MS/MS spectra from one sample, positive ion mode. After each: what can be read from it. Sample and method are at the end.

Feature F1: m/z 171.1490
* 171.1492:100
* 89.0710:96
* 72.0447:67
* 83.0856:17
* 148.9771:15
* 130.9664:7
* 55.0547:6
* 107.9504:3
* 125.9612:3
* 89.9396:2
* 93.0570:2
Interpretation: C9H19N2O+; most likely C9H18N2O as [M+H]+. No structure assigned. RT = 1.7 min.
Chance of each structure for C9H18N2O [M+H]+: 3-Cyclohexyl-1,1-dimethylurea, CN(C)C(=O)NC1CCCCC1, p=28%; not listed, p=72%
Assigned peaks: 55.0547 C4H7+; 72.0447 C3H6NO+ (loss of C6H13N); 83.0856 C6H11+ (loss of C3H8N2O); 89.0710 C3H9N2O+ (loss of C6H10); 171.1492 precursor

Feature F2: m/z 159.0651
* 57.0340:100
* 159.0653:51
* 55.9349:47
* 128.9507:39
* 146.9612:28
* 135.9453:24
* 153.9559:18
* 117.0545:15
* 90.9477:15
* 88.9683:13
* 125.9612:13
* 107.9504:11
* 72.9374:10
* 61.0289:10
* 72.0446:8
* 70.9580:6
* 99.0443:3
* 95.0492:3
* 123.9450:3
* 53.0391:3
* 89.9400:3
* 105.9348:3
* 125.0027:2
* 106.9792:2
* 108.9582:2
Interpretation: Best ion formula, uncertain: C7H11O4+. May be an in-source fragment. RT = 1.7 min

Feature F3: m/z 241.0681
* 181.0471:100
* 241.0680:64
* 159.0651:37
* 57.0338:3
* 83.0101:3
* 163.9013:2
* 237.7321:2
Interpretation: [M+Na]+ of C9H14O6; best candidate, uncertain: triacetin, CC(=O)OCC(COC(C)=O)OC(C)=O. Likely class: Glycerolipids. RT = 1.8 min.
Chance of each structure for C9H14O6 [M+Na]+: triacetin, CC(=O)OCC(COC(C)=O)OC(C)=O, p=69%; not listed, p=31%
Assigned peaks: 159.0651 C7H11O4+ (loss of C2H3NaO2); 181.0471 C7H10NaO4+ (loss of C2H4O2); 241.0680 precursor

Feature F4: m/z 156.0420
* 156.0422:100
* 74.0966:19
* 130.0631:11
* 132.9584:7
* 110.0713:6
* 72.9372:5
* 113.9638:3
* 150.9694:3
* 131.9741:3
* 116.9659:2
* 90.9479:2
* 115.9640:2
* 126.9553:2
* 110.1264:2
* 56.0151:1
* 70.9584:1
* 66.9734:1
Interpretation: Unassigned. RT = 1.8 min

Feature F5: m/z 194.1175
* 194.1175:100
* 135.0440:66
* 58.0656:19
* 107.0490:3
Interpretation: [M]+ of C11H16NO2; best candidate, uncertain: (4-carboxyphenyl)methyl-trimethylazanium, C[N+](C)(C)Cc1ccc(C(=O)O)cc1. RT = 2.2 min.
Chance of each structure for C11H16NO2 [M]+: (4-carboxyphenyl)methyl-trimethylazanium, C[N+](C)(C)Cc1ccc(C(=O)O)cc1, p=58%; (3-carboxyphenyl)methyl-trimethylazanium, C[N+](C)(C)Cc1cccc(C(=O)O)c1, p=6%; not listed, p=36%
Assigned peaks: 58.0656 C3H8N+; 135.0440 C8H7O2+ (loss of C3H9N); 194.1175 precursor

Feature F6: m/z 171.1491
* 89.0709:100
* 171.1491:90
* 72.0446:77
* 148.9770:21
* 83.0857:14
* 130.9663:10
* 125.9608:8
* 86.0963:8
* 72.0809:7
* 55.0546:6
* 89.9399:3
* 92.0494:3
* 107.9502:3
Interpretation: C9H19N2O+; most likely C9H18N2O as [M+H]+. No structure assigned. RT = 2.2 min.
Chance of each structure for C9H18N2O [M+H]+: 3-Cyclohexyl-1,1-dimethylurea, CN(C)C(=O)NC1CCCCC1, p=27%; not listed, p=73%
Assigned peaks: 55.0546 C4H7+; 72.0446 C3H6NO+ (loss of C6H13N); 72.0809 C4H10N+ (loss of C5H9NO); 83.0857 C6H11+ (loss of C3H8N2O); 86.0963 C5H12N+ (loss of C4H7NO); 89.0709 C3H9N2O+ (loss of C6H10); 171.1491 precursor

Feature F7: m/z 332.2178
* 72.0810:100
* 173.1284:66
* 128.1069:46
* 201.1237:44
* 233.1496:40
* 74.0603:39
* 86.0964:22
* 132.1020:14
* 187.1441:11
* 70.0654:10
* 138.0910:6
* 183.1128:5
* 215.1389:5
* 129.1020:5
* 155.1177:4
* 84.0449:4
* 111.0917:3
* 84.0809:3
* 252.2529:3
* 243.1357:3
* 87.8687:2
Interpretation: C15H30N3O5+; most likely C15H29N3O5 as [M+H]+. No structure assigned. Likely class: Polypeptides. RT = 2.2 min.
Chance of each structure for C15H29N3O5 [M+H]+: Val-Thr-Leu, CC(C)CC(NC(=O)C(NC(=O)C(N)C(C)C)C(C)O)C(=O)O, p=16%; Val-Thr-Ile, CCC(C)C(NC(=O)C(NC(=O)C(N)C(C)C)C(C)O)C(=O)O, p=6%; not listed, p=78%
Assigned peaks: 70.0654 C4H8N+; 72.0810 C4H10N+; 74.0603 C3H8NO+; 86.0964 C5H12N+; 128.1069 C7H14NO+; 129.1020 C6H13N2O+; 132.1020 C6H14NO2+; 138.0910 C8H12NO+; 173.1284 C8H17N2O2+; 183.1128 C9H15N2O2+; 187.1441 C9H19N2O2+; 201.1237 C9H17N2O3+; 215.1389 C10H19N2O3+; 233.1496 C10H21N2O4+ (loss of C5H9NO)

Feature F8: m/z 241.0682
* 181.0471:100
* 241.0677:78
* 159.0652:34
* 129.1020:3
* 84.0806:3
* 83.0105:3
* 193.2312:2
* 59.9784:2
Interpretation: [M+Na]+ of C9H14O6; best candidate, uncertain: triacetin, CC(=O)OCC(COC(C)=O)OC(C)=O. Likely class: Glycerolipids. RT = 2.3 min.
Chance of each structure for C9H14O6 [M+Na]+: triacetin, CC(=O)OCC(COC(C)=O)OC(C)=O, p=69%; not listed, p=31%
Assigned peaks: 159.0652 C7H11O4+ (loss of C2H3NaO2); 181.0471 C7H10NaO4+ (loss of C2H4O2); 241.0677 precursor

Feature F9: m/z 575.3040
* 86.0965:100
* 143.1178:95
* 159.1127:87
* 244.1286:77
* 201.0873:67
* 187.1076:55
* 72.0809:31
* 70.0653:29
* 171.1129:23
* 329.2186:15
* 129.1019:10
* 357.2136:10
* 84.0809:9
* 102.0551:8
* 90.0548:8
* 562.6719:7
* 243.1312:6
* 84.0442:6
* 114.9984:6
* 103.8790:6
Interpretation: Candidate ion formulas, none certain: C24H43N6O10+ (90% of fragment height). Fragments with one fitting formula: 171.1129 C8H15N2O2+, 159.1127 C7H15N2O2+, 143.1178 C7H15N2O+, 102.0551 C4H8NO2+, 90.0548 C3H8NO2+, 86.0965 C5H12N+, 84.0809 C5H10N+, 84.0442 C4H6NO+, 72.0809 C4H10N+, 70.0653 C4H8N+. Commonly read as 86.0965 (leucine or isoleucine immonium), 70.0653 (proline immonium), though other structures fit. RT = 2.3 min

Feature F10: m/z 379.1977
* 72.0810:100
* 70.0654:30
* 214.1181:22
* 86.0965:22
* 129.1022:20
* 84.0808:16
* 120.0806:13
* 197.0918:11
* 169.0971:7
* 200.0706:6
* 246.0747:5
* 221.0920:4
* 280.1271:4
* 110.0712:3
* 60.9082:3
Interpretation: Tentatively Val-Asn-Phe, CC(C)C(N)C(=O)NC(CC(N)=O)C(=O)NC(Cc1ccccc1)C(=O)O or a related isomer (C18H26N4O5, [M+H]+). RT = 2.3 min.
Chance of each structure for C18H26N4O5 [M+H]+: Val-Asn-Phe, CC(C)C(N)C(=O)NC(CC(N)=O)C(=O)NC(Cc1ccccc1)C(=O)O, p=62%; not listed, p=38%
Assigned peaks: 70.0654 C4H8N+; 72.0810 C4H10N+; 84.0808 C5H10N+; 86.0965 C5H12N+; 120.0806 C8H10N+; 129.1022 C6H13N2O+; 169.0971 C8H13N2O2+; 197.0918 C9H13N2O3+; 200.0706 C12H10NO2+; 214.1181 C9H16N3O3+

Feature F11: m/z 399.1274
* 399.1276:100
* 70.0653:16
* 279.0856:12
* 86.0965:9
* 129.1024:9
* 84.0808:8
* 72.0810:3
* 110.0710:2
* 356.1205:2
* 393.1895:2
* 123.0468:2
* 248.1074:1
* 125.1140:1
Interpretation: Likely Riboflavin, Cc1cc2nc3c(=O)[nH]c(=O)nc-3n(CC(O)C(O)C(O)CO)c2cc1C (C17H20N4O6, [M+Na]+). Likely class: Pteridines and derivatives. RT = 2.4 min.
Chance of each structure for C17H20N4O6 [M+Na]+: Riboflavin, Cc1cc2nc3c(=O)[nH]c(=O)nc-3n(CC(O)C(O)C(O)CO)c2cc1C, p=81%; not listed, p=19%
Assigned peaks: 70.0653 C4H8N+; 72.0810 C4H10N+; 84.0808 C5H10N+; 86.0965 C5H12N+; 110.0710 C5H8N3+; 129.1024 C6H13N2O+; 356.1205 C16H19N3NaO5+ (loss of HNCO); 399.1276 precursor

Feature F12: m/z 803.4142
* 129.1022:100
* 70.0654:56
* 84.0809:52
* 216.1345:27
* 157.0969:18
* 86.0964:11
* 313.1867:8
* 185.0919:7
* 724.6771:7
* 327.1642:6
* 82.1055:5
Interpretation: Fragments with one fitting formula: 129.1022 C6H13N2O+, 86.0964 C5H12N+, 84.0809 C5H10N+, 70.0654 C4H8N+. Commonly read as 84.0809 (lysine or pipecolate immonium), 70.0654 (proline immonium), though other structures fit. RT = 2.4 min

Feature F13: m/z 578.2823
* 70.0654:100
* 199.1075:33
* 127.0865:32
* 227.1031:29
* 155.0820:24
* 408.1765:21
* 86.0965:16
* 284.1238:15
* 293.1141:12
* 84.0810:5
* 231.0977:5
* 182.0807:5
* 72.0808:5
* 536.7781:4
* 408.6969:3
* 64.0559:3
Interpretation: Best ion formula, uncertain: C27H40N5O9+. RT = 2.5 min.
Chance of each structure for C27H39N5O9 [M+H]+: CCC(C)C(N)C(=O)NCC(=O)N1CCCC1C(=O)NC(CCC(=O)O)C(=O)NC(Cc1ccc(O)cc1)C(=O)O (in silico), p=8%; CCC(C)C(NC(=O)C(CCC(=O)O)NC(=O)C1CCCN1C(=O)CN)C(=O)NC(Cc1ccc(O)cc1)C(=O)O (in silico), p=5%; not listed, p=87%
Assigned peaks: 70.0654 C4H8N+; 72.0808 C4H10N+; 84.0810 C5H10N+; 86.0965 C5H12N+; 127.0865 C6H11N2O+; 155.0820 C7H11N2O2+; 182.0807 C9H12NO3+; 199.1075 C9H15N2O3+; 227.1031 C10H15N2O4+; 231.0977 C9H15N2O5+; 284.1238 C12H18N3O5+; 293.1141 C14H17N2O5+; 408.1765 C19H26N3O7+

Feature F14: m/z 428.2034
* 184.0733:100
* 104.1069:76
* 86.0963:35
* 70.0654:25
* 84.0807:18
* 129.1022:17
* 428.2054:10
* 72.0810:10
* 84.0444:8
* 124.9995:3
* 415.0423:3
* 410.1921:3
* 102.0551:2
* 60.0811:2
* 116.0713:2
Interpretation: Likely the lipid LPC 9:1;O2 (C17H34NO9P, [M+H]+). RT = 2.6 min.
Assigned peaks: 70.0654 C4H8N+; 72.0810 C4H10N+; 84.0444 C4H6NO+; 84.0807 C5H10N+; 86.0963 C5H12N+; 104.1069 C5H14NO+; 184.0733 C5H15NO4P+; 428.2054 precursor

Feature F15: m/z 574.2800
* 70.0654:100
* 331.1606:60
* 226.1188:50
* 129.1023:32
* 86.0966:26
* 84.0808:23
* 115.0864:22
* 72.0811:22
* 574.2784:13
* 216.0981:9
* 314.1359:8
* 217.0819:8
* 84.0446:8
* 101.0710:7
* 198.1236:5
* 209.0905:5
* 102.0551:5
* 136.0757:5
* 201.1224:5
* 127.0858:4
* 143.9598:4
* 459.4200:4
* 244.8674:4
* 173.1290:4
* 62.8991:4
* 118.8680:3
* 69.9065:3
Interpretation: C23H40N7O10+; most likely C23H39N7O10 as [M+H]+. No structure assigned. Likely class: Polypeptides. RT = 2.7 min.
Assigned peaks: 70.0654 C4H8N+; 72.0811 C4H10N+; 84.0446 C4H6NO+; 84.0808 C5H10N+; 86.0966 C5H12N+; 101.0710 C4H9N2O+; 102.0551 C4H8NO2+; 115.0864 C5H11N2O+; 127.0858 C6H11N2O+; 129.1023 C6H13N2O+; 136.0757 C8H10NO+; 173.1290 C8H17N2O2+; 198.1236 C9H16N3O2+; 201.1224 C9H17N2O3+; 216.0981 C8H14N3O4+; 217.0819 C8H13N2O5+; 226.1188 C10H16N3O3+; 574.2784 precursor

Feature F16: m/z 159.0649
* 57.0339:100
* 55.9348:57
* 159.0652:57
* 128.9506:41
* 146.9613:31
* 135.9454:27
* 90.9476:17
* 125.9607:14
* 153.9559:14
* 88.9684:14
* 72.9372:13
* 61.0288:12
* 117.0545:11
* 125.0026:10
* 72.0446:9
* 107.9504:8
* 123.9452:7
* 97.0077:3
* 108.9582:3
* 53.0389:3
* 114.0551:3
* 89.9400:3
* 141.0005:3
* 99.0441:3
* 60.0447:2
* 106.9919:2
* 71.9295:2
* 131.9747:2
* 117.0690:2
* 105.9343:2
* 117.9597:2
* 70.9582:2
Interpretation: Best ion formula, uncertain: C7H11O4+. RT = 2.7 min

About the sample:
Organism: Mus musculus
MS platform: Q Exactive
Run details: extract: methanol-water (1:1); method: reverse phase C18, positive ESI, Q Exactive; material: jejunum
Data set: ABX 3D Mouse Plates 1-16
Repository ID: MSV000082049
